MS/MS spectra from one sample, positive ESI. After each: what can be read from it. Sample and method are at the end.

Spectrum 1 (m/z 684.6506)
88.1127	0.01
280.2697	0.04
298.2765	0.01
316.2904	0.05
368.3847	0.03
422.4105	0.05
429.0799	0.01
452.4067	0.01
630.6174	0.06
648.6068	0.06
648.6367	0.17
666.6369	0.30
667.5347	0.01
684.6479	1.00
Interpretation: Likely formula C42H85NO5 ([M+H]+, ion C42H86NO5+). Class: Sphingolipids. Eluted at 502 s.
Fragment ions: m/z 88.1127 C5H14N+; m/z 368.3847 C24H50NO+; m/z 630.6174 C42H80NO2+ (3 H2O lost); m/z 666.6369 C42H84NO4+ (H2O lost); m/z 684.6479 C42H86NO5+ precursor

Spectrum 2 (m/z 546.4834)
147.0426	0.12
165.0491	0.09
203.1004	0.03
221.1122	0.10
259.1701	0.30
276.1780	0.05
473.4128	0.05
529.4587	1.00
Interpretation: Tentatively CCCCCCCCCCCCCCCCCCOC(=O)C=Cc1cc(C(C)(C)C)c(O)c(C(C)(C)C)c1 or a related isomer (C35H60O3, [M+NH4]+). Eluted at 504 s.
Candidates for C35H60O3 [M+NH4]+, with the chance of each: CCCCCCCCCCCCCCCCCCOC(=O)C=Cc1cc(C(C)(C)C)c(O)c(C(C)(C)C)c1 (0.66); none of these (0.34)
Fragment ions: m/z 147.0426 C9H7O2+; m/z 259.1701 C17H23O2+; m/z 529.4587 C35H61O3+ (NH3 lost)

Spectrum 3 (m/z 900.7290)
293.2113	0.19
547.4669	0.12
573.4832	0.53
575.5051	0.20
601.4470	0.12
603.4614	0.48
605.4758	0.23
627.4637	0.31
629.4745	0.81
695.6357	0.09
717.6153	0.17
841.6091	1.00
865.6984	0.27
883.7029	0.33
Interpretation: Ion formula probably C55H98NO8+. Class: Glycerolipids. A better scan would help confirm this. Eluted at 506 s.
Fragment ions: m/z 293.2113 C18H29O3+; m/z 547.4669 C35H63O4+; m/z 573.4832 C37H65O4+; m/z 601.4470 C37H61O6+; m/z 603.4614 C37H63O6+; m/z 605.4758 C37H65O6+; m/z 627.4637 C39H63O6+; m/z 629.4745 C39H65O6+; m/z 695.6357 C47H83O3+; m/z 883.7029 C55H95O8+ (NH3 lost)

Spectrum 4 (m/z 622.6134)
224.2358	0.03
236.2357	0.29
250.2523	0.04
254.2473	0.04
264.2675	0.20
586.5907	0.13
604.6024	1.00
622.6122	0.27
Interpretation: Tentatively the lipid Cer 40:1;O2 (C40H79NO3, [M+H]+). Eluted at 510 s.
Fragment ions: m/z 236.2357 C16H30N+; m/z 264.2675 C18H34N+; m/z 586.5907 C40H76NO+ (2 H2O lost); m/z 604.6024 C40H78NO2+ (H2O lost); m/z 622.6122 C40H80NO3+ precursor

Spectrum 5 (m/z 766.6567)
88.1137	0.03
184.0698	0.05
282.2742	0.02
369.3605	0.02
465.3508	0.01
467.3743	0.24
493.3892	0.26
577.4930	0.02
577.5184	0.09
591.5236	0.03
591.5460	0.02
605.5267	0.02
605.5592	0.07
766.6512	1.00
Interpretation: Ion formula probably C46H88NO7+. Eluted at 511 s.
Fragment ions: m/z 467.3743 C28H51O5+; m/z 493.3892 C30H53O5+; m/z 577.5184 C37H69O4+; m/z 591.5236 C37H69NO4+•; m/z 605.5592 C43H73O+; m/z 766.6512 C46H88NO7+ precursor

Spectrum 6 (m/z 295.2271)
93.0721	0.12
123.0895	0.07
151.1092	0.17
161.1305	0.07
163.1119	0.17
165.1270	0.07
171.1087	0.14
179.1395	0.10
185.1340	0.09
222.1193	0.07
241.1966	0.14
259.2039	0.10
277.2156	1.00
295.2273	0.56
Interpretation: Likely formula C18H30O3 ([M+H]+, ion C18H31O3+). Eluted at 512 s.
Fragment ions: m/z 163.1119 C11H15O+; m/z 165.1270 C11H17O+; m/z 259.2039 C18H27O+ (2 H2O lost); m/z 277.2156 C18H29O2+ (H2O lost); m/z 295.2273 C18H31O3+ precursor

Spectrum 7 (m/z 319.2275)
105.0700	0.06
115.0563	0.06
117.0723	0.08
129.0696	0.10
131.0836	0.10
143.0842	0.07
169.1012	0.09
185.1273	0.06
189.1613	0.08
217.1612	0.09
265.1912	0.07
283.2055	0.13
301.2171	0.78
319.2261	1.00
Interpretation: Ion formula C20H31O3+; adduct and structure open. A better scan would help confirm this. Eluted at 512 s.
Fragment ions: m/z 105.0700 C8H9+; m/z 129.0696 C10H9+; m/z 143.0842 C11H11+; m/z 169.1012 C13H13+; m/z 283.2055 C20H27O+ (2 H2O lost); m/z 301.2171 C20H29O2+ (H2O lost); m/z 319.2261 C20H31O3+ precursor

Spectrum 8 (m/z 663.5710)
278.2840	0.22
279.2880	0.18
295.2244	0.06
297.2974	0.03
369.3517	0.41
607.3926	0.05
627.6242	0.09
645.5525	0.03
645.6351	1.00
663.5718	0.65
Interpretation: Ion formula C45H75O3+; adduct and structure open. A better scan would help confirm this. Eluted at 515 s.

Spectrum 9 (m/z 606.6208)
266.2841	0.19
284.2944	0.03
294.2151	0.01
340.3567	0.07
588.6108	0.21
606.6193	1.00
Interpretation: Ion formula C40H80NO2+; adduct and structure open. Class: Sphingolipids. Eluted at 517 s.
Candidates for C40H79NO2 [M+H]+, with the chance of each: N-[(E,2S,3R)-3-hydroxyoctadec-4-en-2-yl]docosanamide, CCCCCCCCCCCCCC=CC(O)C(C)NC(=O)CCCCCCCCCCCCCCCCCCCCC (0.43); CCCCCCCCCCCCCC=CC(O)CCNC(=O)CCCCCCCCCCCCCCCCCCCCC (in silico) (0.03); CCCCCCCCCCCCCC=CCC(CO)NC(=O)CCCCCCCCCCCCCCCCCCCCC (in silico) (0.03); none of these (0.51)
Fragment ions: m/z 266.2841 C18H36N+; m/z 284.2944 C18H38NO+; m/z 340.3567 C22H46NO+; m/z 606.6193 C40H80NO2+ precursor

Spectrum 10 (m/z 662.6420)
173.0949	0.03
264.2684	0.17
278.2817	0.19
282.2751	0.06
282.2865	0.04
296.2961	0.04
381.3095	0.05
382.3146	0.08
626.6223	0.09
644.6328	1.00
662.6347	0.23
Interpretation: Tentatively the lipid Cer 43:2;O2 (C43H83NO3, [M+H]+). Eluted at 519 s.
Fragment ions: m/z 264.2684 C18H34N+; m/z 278.2817 C19H36N+; m/z 296.2961 C19H38NO+; m/z 626.6223 C43H80NO+ (2 H2O lost); m/z 644.6328 C43H82NO2+ (H2O lost); m/z 662.6347 C43H84NO3+ precursor

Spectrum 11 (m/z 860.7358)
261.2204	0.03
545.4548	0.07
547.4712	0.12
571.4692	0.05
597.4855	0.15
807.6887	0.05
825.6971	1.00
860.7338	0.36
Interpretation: Likely formula C53H94O7 ([M+NH4]+, ion C53H98NO7+). Class: Glycerolipids. Eluted at 520 s.
Fragment ions: m/z 545.4548 C35H61O4+; m/z 547.4712 C35H63O4+; m/z 571.4692 C37H63O4+; m/z 807.6887 C53H91O5+ (2 H2O + NH3 lost); m/z 825.6971 C53H93O6+ (H2O + NH3 lost); m/z 860.7338 C53H98NO7+ precursor

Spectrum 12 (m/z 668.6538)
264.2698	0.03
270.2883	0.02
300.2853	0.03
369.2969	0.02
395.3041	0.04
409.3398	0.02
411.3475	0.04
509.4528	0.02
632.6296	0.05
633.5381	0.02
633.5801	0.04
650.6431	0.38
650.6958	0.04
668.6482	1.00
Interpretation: Precursor loses H2O to 650.6431, 2 H2O to 632.6296. Tentative formulas, best first: C42H86NO4+ 0.91. Top candidate: [M+H]+ of C42H85NO4. Assuming C42H86NO4+: fragment formulas: 650.6431 C42H84NO3+, 632.6296 C42H82NO2+, 264.2698 C18H34N+. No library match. Eluted at 523 s.

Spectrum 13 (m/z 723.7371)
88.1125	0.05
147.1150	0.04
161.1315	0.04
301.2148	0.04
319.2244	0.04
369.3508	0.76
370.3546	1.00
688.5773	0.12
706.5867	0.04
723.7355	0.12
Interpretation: Tentative formulas, best first: C46H95N2O3+ 0.33. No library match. Eluted at 523 s.

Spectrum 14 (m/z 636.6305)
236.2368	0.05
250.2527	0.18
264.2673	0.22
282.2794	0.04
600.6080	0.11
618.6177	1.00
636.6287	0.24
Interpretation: Tentatively the lipid Cer 41:1;O2 (C41H81NO3, [M+H]+). Eluted at 525 s.
Fragment ions: m/z 236.2368 C16H30N+; m/z 250.2527 C17H32N+; m/z 264.2673 C18H34N+; m/z 282.2794 C18H36NO+; m/z 600.6080 C41H78NO+ (2 H2O lost); m/z 618.6177 C41H80NO2+ (H2O lost); m/z 636.6287 C41H82NO3+ precursor

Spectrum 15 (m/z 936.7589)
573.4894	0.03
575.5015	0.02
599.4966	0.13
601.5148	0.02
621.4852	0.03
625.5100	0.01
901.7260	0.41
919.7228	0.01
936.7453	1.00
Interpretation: Ion formula probably C59H102NO7+. Eluted at 532 s.
Fragment ions: m/z 575.5015 C37H67O4+; m/z 599.4966 C39H67O4+; m/z 601.5148 C39H69O4+; m/z 621.4852 C41H65O4+; m/z 901.7260 C59H97O6+ (H2O + NH3 lost)

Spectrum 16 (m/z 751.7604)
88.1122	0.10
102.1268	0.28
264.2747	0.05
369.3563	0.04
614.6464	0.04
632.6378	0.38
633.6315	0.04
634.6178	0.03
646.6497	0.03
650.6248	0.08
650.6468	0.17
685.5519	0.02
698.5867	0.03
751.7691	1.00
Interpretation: By mass alone: 102.1268 C6H16N+, 88.1122 C5H14N+. Formula: undetermined. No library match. Eluted at 536 s.

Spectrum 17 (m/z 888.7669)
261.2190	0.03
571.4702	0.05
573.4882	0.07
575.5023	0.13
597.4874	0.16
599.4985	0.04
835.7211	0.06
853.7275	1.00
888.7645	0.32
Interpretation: Likely formula C55H98O7 ([M+NH4]+, ion C55H102NO7+). Class: Glycerolipids. Eluted at 544 s.
Fragment ions: m/z 571.4702 C37H63O4+; m/z 573.4882 C37H65O4+; m/z 575.5023 C37H67O4+; m/z 599.4985 C39H67O4+; m/z 853.7275 C55H97O6+ (H2O + NH3 lost); m/z 888.7645 C55H102NO7+ precursor

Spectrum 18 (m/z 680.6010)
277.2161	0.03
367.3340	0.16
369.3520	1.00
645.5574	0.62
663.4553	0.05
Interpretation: Likely formula C45H74O3 ([M+NH4]+, ion C45H78NO3+). Class: Steroids and steroid derivatives. Eluted at 545 s.
Fragment ions: m/z 367.3340 C27H43+; m/z 369.3520 C27H45+; m/z 645.5574 C45H73O2+ (H2O + NH3 lost)

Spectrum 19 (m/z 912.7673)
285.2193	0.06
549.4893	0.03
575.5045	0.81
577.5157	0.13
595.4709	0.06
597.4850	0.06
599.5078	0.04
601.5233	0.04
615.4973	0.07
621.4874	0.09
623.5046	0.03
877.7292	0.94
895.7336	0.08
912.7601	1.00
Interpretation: Ion formula probably C57H102NO7+. Eluted at 547 s.
Fragment ions: m/z 285.2193 C20H29O+; m/z 577.5157 C37H69O4+; m/z 595.4709 C39H63O4+; m/z 597.4850 C39H65O4+; m/z 615.4973 C39H67O5+; m/z 877.7292 C57H97O6+ (H2O + NH3 lost); m/z 895.7336 C57H99O7+ (NH3 lost); m/z 912.7601 C57H102NO7+ precursor

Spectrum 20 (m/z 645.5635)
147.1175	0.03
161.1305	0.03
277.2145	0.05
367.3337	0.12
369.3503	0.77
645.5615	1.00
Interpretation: Tentatively the lipid CE 18:4 (C45H72O2, [M+H]+). Eluted at 548 s.
Fragment ions: m/z 277.2145 C18H29O2+; m/z 367.3337 C27H43+; m/z 369.3503 C27H45+; m/z 645.5615 C45H73O2+ precursor

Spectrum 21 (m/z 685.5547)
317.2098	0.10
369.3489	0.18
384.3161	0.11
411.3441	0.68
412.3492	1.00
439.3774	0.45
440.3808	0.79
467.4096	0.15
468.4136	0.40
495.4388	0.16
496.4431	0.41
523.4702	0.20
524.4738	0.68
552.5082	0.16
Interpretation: Ion formula C45H74NaO3+; adduct and structure open. This ion alone may not settle the call. Some main peaks are unassigned, so the spectrum may be mixed. Eluted at 549 s.

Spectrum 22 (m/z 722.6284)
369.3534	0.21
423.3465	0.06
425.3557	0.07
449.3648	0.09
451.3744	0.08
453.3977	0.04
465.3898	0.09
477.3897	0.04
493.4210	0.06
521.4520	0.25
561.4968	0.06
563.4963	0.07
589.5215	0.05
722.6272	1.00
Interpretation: Ion formula probably C44H84NO6+. Class: Glycerolipids. Eluted at 549 s.
Fragment ions: m/z 423.3465 C26H47O4+; m/z 451.3744 C28H51O4+; m/z 465.3898 C29H53O4+; m/z 477.3897 C30H53O4+; m/z 493.4210 C31H57O4+; m/z 521.4520 C33H61O4+; m/z 722.6272 C44H84NO6+ precursor

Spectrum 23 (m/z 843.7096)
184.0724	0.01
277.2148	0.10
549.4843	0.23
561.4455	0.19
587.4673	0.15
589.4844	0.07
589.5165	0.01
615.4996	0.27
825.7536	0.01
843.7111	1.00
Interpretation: Ion formula probably C53H95O7+. This ion alone may not settle the call. Eluted at 549 s.
Fragment ions: m/z 277.2148 C18H29O2+; m/z 549.4843 C35H65O4+; m/z 561.4455 C35H61O5+; m/z 587.4673 C37H63O5+; m/z 589.4844 C37H65O5+; m/z 589.5165 C38H69O4+; m/z 615.4996 C39H67O5+; m/z 843.7111 C53H95O7+ precursor

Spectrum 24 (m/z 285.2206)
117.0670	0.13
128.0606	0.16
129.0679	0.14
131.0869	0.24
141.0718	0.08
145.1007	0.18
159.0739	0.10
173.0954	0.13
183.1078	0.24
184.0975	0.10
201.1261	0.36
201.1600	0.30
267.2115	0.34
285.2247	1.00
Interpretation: By mass alone: 145.1007 C11H13+. Formula: undetermined. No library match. Eluted at 550 s.

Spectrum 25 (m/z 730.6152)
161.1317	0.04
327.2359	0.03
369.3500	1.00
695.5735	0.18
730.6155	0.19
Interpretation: Probably CE 22:6;O, C49H76O3, as [M+NH4]+. Eluted at 552 s.
Fragment ions: m/z 369.3500 C27H45+; m/z 695.5735 C49H75O2+ (H2O + NH3 lost); m/z 730.6155 C49H80NO3+ precursor

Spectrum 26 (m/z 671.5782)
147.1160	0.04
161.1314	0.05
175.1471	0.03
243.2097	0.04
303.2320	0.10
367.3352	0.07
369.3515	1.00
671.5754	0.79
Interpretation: Probably CE 20:5, C47H74O2, as [M+H]+. Eluted at 554 s.
Fragment ions: m/z 147.1160 C11H15+; m/z 161.1314 C12H17+; m/z 303.2320 C20H31O2+; m/z 367.3352 C27H43+; m/z 369.3515 C27H45+; m/z 671.5754 C47H75O2+ precursor

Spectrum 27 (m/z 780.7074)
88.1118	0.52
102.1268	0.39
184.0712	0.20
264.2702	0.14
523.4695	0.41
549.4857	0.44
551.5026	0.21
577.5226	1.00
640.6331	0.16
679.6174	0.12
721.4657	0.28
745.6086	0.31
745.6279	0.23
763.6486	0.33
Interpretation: Ion formula C48H94NO6+; adduct and structure open. Class: Glycerolipids. Eluted at 555 s.
Fragment ions: m/z 184.0712 C9H12O4+•; m/z 523.4695 C33H63O4+; m/z 549.4857 C35H65O4+; m/z 551.5026 C35H67O4+; m/z 679.6174 C43H83O5+

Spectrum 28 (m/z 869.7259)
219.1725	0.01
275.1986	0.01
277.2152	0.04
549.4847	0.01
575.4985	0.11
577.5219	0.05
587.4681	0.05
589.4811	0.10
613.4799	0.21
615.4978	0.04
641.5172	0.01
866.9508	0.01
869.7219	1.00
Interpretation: Ion formula probably C55H97O7+. Eluted at 555 s.
Fragment ions: m/z 219.1725 C15H23O+; m/z 277.2152 C18H29O2+; m/z 549.4847 C35H65O4+; m/z 575.4985 C37H67O4+; m/z 587.4681 C37H63O5+; m/z 589.4811 C37H65O5+; m/z 613.4799 C39H65O5+; m/z 615.4978 C39H67O5+; m/z 869.7219 C55H97O7+ precursor

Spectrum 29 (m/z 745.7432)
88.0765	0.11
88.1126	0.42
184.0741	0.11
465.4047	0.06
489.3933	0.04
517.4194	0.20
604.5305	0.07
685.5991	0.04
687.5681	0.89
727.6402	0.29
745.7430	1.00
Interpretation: By mass alone: 88.1126 C5H14N+, 88.0765 C4H10NO+. Formula: undetermined. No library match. Eluted at 557 s.

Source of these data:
Organism or sample type: Homo sapiens
This injection: material: plasma
Study: Metabolomics Workbench ST000708 - GNPS - Metabolic effects of weight reduction of very low energy diet vs dietary counseling
